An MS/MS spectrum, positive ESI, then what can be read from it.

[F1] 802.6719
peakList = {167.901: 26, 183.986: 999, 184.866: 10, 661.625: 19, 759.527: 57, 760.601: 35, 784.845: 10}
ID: Best ion formula, uncertain: C46H93NO7P+. This scan alone may not settle the call. RT 24.3 min.

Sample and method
Organism or sample type: Homo sapiens
Mass spectrometer: LTQ Orbitrap Velos
This injection: strain: HEK293T; time: 48 h; treatment: empty vector control (PLVX); material: cells
Project: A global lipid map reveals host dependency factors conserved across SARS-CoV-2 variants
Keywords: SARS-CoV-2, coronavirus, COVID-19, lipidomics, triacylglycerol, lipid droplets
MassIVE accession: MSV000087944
